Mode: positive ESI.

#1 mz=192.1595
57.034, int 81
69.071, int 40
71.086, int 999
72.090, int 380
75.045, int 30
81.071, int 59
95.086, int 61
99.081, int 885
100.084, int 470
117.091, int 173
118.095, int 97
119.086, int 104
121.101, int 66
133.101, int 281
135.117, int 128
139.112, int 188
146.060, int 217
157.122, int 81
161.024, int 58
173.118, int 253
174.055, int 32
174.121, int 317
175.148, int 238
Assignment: C9H22NO3+; most likely C9H18O3 as [M+NH4]+. No structure assigned. Some main peaks are unassigned, so the spectrum may be mixed. Eluted at 684 s.

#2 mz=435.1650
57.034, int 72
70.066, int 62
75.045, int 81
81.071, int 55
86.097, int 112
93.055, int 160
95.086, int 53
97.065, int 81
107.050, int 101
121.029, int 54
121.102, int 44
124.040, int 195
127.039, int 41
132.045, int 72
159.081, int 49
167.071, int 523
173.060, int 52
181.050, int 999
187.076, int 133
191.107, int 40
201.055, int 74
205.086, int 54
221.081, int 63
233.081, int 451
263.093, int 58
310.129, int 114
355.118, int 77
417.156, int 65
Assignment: By mass alone: 124.040 C6H6NO2+, 107.050 C7H7O+, 97.065 C6H9O+, 95.086 C7H11+, 93.055 C3H9O3+, 86.097 C5H12N+, 81.071 C6H9+, 75.045 C3H7O2+, 70.066 C4H8N+, 57.034 C3H5O+. No confident formula. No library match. Eluted at 681 s.

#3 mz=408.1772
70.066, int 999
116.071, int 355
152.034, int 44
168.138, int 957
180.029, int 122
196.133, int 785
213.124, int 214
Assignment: Candidate ion formulas, none certain: C19H26N3O7+, score 0.69. Top candidate: [M+H]+ of C19H25N3O7. If C19H26N3O7+: main product ions: 213.124 C10H17N2O3+, 196.133 C11H18NO2+, 180.029 C8H6NO4+, 168.138 C10H18NO+, 152.034 C7H6NO3+, 116.071 C5H10NO2+, 70.066 C4H8N+. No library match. Eluted at 694 s.

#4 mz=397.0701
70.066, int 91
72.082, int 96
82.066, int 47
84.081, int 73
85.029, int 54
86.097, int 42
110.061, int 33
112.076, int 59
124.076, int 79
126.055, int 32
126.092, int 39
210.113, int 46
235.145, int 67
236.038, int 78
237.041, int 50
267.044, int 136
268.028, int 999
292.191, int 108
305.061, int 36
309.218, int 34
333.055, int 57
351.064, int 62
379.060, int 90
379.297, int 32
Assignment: Neutral losses: C5H7NO3 to 268.028. Candidate ion formulas, none certain: C16H17N2O8S+, score 0.81. Top candidate: [M+H]+ of C16H16N2O8S. If C16H17N2O8S+: peaks explained: 379.060 C16H15N2O7S+, 351.064 C15H15N2O6S+, 333.055 C15H13N2O5S+, 268.028 C11H10NO5S+, 267.044 C11H11N2O4S+, 237.041 C11H9O6+, 236.038 C11H10NO3S+, 124.076 C7H10NO+, 112.076 C6H10NO+, 85.029 C4H5O2+, 84.081 C5H10N+, 82.066 C5H8N+, 72.082 C4H10N+, 70.066 C4H8N+. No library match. Eluted at 644 s.

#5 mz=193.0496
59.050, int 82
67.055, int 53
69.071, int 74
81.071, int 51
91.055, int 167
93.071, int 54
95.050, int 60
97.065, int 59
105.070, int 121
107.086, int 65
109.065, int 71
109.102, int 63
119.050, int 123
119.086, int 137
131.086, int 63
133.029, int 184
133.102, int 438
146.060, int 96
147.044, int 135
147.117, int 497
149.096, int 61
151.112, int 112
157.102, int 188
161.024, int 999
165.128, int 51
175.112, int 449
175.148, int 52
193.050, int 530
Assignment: Composition C10H9O4+; not identified further. Eluted at 668 s.

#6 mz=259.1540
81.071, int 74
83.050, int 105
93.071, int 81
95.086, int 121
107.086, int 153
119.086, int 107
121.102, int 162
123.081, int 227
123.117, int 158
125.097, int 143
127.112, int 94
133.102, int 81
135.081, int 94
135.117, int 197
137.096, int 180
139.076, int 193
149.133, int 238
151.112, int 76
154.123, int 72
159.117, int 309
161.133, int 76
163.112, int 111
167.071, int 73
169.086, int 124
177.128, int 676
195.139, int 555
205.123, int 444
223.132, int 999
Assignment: C13H23O5+; most likely C13H22O5 as [M+H]+. No structure assigned. Eluted at 630 s.
Fragment ions: m/z 205.123 C13H17O2+ loss of 3 H2O; m/z 195.139 C12H19O2+ loss of CH2O2 + H2O; m/z 177.128 C12H17O+ loss of CH6O4; m/z 169.086 C9H13O3+ loss of C4H10O2; m/z 163.112 C11H15O+ loss of C2H8O4; m/z 161.133 C12H17+ loss of CH6O5; m/z 159.117 C12H15+ loss of CH8O5; m/z 151.112 C10H15O+ loss of C3H8O4; m/z 149.133 C11H17+ loss of C2H6O5; m/z 139.076 C8H11O2+ loss of C5H12O3; m/z 137.096 C9H13O+ loss of C4H10O4; m/z 135.117 C10H15+ loss of C3H8O5; m/z 135.081 C9H11O+ loss of C4H12O4; m/z 133.102 C10H13+ loss of C3H10O5; m/z 127.112 C8H15O+ loss of C5H8O4; m/z 125.097 C8H13O+ loss of C5H10O4; m/z 123.117 C9H15+ loss of C4H8O5; m/z 123.081 C8H11O+ loss of C5H12O4; m/z 121.102 C9H13+ loss of C4H10O5; m/z 119.086 C9H11+ loss of C4H12O5; m/z 107.086 C8H11+ loss of C5H12O5; m/z 95.086 C7H11+ loss of C6H12O5; m/z 93.071 C7H9+ loss of C6H14O5; m/z 83.050 C5H7O+ loss of C8H16O4; m/z 81.071 C6H9+ loss of C7H14O5

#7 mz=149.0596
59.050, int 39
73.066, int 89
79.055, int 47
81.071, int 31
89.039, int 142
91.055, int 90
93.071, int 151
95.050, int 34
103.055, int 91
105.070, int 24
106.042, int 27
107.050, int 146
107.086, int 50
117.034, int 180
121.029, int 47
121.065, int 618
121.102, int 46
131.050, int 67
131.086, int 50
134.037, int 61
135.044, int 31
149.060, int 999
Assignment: Composition C9H9O2+; not identified further. This scan alone may not settle the call. Eluted at 652 s.
Fragment ions: m/z 149.060 C9H9O2+ (precursor); m/z 135.044 C8H7O2+ loss of CH2; m/z 131.050 C9H7O+ loss of H2O; m/z 121.065 C8H9O+ loss of CO; m/z 121.029 C7H5O2+ loss of C2H4; m/z 117.034 C8H5O+ loss of CH4O; m/z 107.050 C7H7O+ loss of C2H2O; m/z 103.055 C8H7+ loss of CH2O2; m/z 95.050 C6H7O+ loss of C3H2O; m/z 93.071 C7H9+ loss of C2O2; m/z 91.055 C7H7+ loss of C2H2O2; m/z 89.039 C7H5+ loss of C2H4O2; m/z 79.055 C6H7+ loss of C3H2O2

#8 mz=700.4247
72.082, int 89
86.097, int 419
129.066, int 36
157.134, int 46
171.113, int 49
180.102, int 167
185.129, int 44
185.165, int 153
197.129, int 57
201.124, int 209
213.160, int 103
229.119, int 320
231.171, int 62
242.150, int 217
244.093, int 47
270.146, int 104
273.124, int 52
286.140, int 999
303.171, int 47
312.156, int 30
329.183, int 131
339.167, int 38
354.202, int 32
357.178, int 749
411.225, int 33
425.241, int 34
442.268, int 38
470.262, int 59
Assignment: By mass alone: 86.097 C5H12N+, 72.082 C4H10N+. No confident formula. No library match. Eluted at 621 s.

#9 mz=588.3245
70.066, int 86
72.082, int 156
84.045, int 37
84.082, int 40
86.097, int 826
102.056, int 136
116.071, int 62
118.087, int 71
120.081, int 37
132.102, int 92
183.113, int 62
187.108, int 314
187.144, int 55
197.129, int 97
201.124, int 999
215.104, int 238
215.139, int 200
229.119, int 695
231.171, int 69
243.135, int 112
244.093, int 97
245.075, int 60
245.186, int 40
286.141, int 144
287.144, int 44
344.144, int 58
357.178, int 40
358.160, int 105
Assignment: [M+H]+ of C26H45N5O10; a weak lead is CCC(C)C(NC(=O)C(N)CCC(=O)O)C(=O)NC(CC(C)C)C(=O)NC(CC(=O)O)C(=O)NC(C(=O)O)C(C)C or something close to it. Eluted at 589 s.
Fragment ions: m/z 286.141 C12H20N3O5+; m/z 244.093 C9H14N3O5+; m/z 243.135 C11H19N2O4+; m/z 231.171 C11H23N2O3+; m/z 229.119 C10H17N2O4+; m/z 215.139 C10H19N2O3+; m/z 215.104 C9H15N2O4+; m/z 201.124 C9H17N2O3+; m/z 197.129 C10H17N2O2+; m/z 187.144 C9H19N2O2+; m/z 187.108 C8H15N2O3+; m/z 183.113 C9H15N2O2+; m/z 132.102 C6H14NO2+; m/z 118.087 C5H12NO2+; m/z 116.071 C5H10NO2+; m/z 102.056 C4H8NO2+; m/z 86.097 C5H12N+; m/z 84.082 C5H10N+; m/z 72.082 C4H10N+; m/z 70.066 C4H8N+

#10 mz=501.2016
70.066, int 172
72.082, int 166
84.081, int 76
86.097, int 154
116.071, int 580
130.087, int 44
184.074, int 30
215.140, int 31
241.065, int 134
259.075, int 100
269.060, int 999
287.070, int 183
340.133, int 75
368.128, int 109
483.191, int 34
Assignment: By mass alone: 116.071 C5H10NO2+, 86.097 C5H12N+, 84.081 C5H10N+, 72.082 C4H10N+, 70.066 C4H8N+. Candidate ion formulas, none certain: C21H33N4O8S+, score 0.18. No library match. Eluted at 585 s.

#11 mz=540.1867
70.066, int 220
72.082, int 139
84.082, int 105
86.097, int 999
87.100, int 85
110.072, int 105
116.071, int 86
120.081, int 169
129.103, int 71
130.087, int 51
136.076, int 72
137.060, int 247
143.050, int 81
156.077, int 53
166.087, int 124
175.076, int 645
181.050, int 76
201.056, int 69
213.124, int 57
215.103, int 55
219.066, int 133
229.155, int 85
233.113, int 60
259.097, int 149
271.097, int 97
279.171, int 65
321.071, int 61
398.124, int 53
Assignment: By mass alone: 156.077 C6H10N3O2+, 136.076 C8H10NO+, 129.103 C6H13N2O+, 120.081 C8H10N+, 116.071 C5H10NO2+, 110.072 C5H8N3+, 86.097 C5H12N+, 84.082 C5H10N+, 72.082 C4H10N+, 70.066 C4H8N+. No confident formula. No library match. Eluted at 584 s.

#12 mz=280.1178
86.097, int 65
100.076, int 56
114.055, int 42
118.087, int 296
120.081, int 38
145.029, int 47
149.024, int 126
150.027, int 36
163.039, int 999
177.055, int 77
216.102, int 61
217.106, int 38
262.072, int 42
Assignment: Tentative composition C14H18NO5+. Eluted at 611 s.
Fragment ions: m/z 216.102 C13H14NO2+ loss of CH2O2 + H2O; m/z 177.055 C10H9O3+ loss of C4H9NO2; m/z 163.039 C9H7O3+ loss of C5H11NO2; m/z 149.024 C8H5O3+ loss of C6H13NO2; m/z 145.029 C9H5O2+ loss of C5H13NO3; m/z 118.087 C5H12NO2+ loss of C9H6O3; m/z 114.055 C5H8NO2+ loss of C9H10O3; m/z 100.076 C5H10NO+ loss of C9H8O4; m/z 86.097 C5H12N+ loss of C9H6O5

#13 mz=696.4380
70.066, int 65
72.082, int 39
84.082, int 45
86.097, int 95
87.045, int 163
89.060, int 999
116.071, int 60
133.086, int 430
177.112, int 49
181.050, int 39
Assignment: [M+NH4]+ of C30H62O16, probably HO-PEG15-OH, OCCOCCOCCOCCOCCOCCOCCOCCOCCOCCOCCOCCOCCOCCOCCO. Eluted at 616 s.
Possible structures for C30H62O16 [M+NH4]+ (probability): HO-PEG15-OH, OCCOCCOCCOCCOCCOCCOCCOCCOCCOCCOCCOCCOCCOCCOCCO: 0.86; something else: 0.14
Fragment ions: m/z 177.112 C8H17O4+; m/z 133.086 C6H13O3+; m/z 89.060 C4H9O2+; m/z 87.045 C4H7O2+

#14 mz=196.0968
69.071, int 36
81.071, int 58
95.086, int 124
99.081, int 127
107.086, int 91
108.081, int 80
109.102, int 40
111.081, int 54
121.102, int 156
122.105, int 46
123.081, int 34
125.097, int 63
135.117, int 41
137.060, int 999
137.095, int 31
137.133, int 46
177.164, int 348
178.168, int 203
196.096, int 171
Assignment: Tentative composition C10H14NO3+. Eluted at 632 s.
Fragment ions: m/z 196.096 C10H14NO3+ (precursor); m/z 137.060 C8H9O2+ loss of C2H5NO; m/z 125.097 C8H13O+ loss of C2HNO2; m/z 121.102 C9H13+ loss of CHNO3; m/z 111.081 C7H11O+ loss of C3H3NO2; m/z 109.102 C8H13+ loss of C2HNO3; m/z 108.081 C7H10N+ loss of C3H4O3; m/z 107.086 C8H11+ loss of C2H3NO3; m/z 99.081 C6H11O+ loss of C4H3NO2; m/z 95.086 C7H11+ loss of C3H3NO3; m/z 81.071 C6H9+ loss of C4H5NO3

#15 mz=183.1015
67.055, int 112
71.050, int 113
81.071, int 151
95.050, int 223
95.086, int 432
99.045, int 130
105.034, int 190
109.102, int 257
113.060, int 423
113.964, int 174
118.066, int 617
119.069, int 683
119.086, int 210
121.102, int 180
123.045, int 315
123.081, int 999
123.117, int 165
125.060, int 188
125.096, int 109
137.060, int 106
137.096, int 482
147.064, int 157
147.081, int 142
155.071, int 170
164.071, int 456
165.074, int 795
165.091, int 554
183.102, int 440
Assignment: C10H15O3+; most likely C10H14O3 as [M+H]+. No structure assigned. Eluted at 660 s.
Fragment ions: m/z 183.102 C10H15O3+ (precursor); m/z 165.091 C10H13O2+ loss of H2O; m/z 155.071 C8H11O3+ loss of C2H4; m/z 147.081 C10H11O+ loss of 2 H2O; m/z 137.096 C9H13O+ loss of CH2O2; m/z 137.060 C8H9O2+ loss of C2H6O; m/z 125.096 C8H13O+ loss of C2H2O2; m/z 125.060 C7H9O2+ loss of C3H6O; m/z 123.081 C8H11O+ loss of C2H4O2; m/z 123.045 C7H7O2+ loss of C3H8O; m/z 121.102 C9H13+ loss of CH2O3; m/z 119.086 C9H11+ loss of CH2O2 + H2O; m/z 113.060 C6H9O2+ loss of C4H6O; m/z 109.102 C8H13+ loss of C2H2O3; m/z 105.034 C7H5O+ loss of C3H10O2; m/z 99.045 C5H7O2+ loss of C5H8O; m/z 95.086 C7H11+ loss of C3H4O3; m/z 95.050 C6H7O+ loss of C4H8O2; m/z 81.071 C6H9+ loss of C4H6O3; m/z 71.050 C4H7O+ loss of C6H8O2; m/z 67.055 C5H7+ loss of C5H8O3

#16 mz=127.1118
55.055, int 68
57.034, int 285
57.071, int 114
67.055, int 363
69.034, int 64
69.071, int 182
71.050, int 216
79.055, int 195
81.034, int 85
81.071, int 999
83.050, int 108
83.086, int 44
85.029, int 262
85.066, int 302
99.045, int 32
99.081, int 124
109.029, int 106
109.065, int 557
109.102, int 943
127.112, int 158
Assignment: C8H15O+; most likely C8H14O as [M+H]+. No structure assigned. Eluted at 642 s.
Fragment ions: m/z 127.112 C8H15O+ (precursor); m/z 109.102 C8H13+ loss of H2O; m/z 99.081 C6H11O+ loss of C2H4; m/z 85.066 C5H9O+ loss of C3H6; m/z 83.086 C6H11+ loss of C2H4O; m/z 83.050 C5H7O+ loss of C3H8; m/z 81.071 C6H9+ loss of C2H6O; m/z 79.055 C6H7+ loss of C2H8O; m/z 71.050 C4H7O+ loss of C4H8; m/z 69.071 C5H9+ loss of C3H6O; m/z 69.034 C4H5O+ loss of C4H10; m/z 67.055 C5H7+ loss of C3H8O; m/z 57.071 C4H9+ loss of C4H6O; m/z 57.034 C3H5O+ loss of C5H10; m/z 55.055 C4H7+ loss of C4H8O

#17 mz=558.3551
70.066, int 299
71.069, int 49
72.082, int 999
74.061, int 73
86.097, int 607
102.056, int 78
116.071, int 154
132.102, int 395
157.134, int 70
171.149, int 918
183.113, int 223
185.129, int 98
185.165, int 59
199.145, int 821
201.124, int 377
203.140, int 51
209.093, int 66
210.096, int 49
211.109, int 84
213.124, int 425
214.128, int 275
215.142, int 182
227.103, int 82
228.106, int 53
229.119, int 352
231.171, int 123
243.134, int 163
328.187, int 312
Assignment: By mass alone: 116.071 C5H10NO2+, 102.056 C4H8NO2+, 86.097 C5H12N+, 74.061 C3H8NO+, 72.082 C4H10N+, 70.066 C4H8N+. Candidate ion formulas, none certain: C31H48N3O6+, score 0.31. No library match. Eluted at 579 s.

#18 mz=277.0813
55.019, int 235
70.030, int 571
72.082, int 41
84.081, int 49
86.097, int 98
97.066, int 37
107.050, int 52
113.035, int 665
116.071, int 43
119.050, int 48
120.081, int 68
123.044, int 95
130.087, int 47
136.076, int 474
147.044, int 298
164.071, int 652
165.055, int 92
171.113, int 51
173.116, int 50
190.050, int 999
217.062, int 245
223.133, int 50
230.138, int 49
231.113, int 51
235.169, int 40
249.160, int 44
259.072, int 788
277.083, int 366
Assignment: Likely metal adduct ion. Eluted at 594 s.

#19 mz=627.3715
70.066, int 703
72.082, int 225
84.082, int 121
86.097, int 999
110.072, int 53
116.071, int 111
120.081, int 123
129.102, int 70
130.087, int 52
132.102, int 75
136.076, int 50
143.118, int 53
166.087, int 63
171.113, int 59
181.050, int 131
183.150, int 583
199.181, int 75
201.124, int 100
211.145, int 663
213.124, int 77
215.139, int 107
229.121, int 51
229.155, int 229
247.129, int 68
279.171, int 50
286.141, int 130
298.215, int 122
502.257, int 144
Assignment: By mass alone: 132.102 C6H14NO2+, 120.081 C8H10N+, 116.071 C5H10NO2+, 86.097 C5H12N+, 84.082 C5H10N+, 72.082 C4H10N+, 70.066 C4H8N+. No confident formula. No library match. Eluted at 583 s.

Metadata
Organism: Mus musculus
Instrument: Q-Exactive
Study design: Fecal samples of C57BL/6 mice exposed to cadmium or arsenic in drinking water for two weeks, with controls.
Sample metadata: method: nanoLC Q-Exactive positive DDA; time: 2 weeks exposure; strain: C57BL/6; medium: drinking water; material: feces
Study: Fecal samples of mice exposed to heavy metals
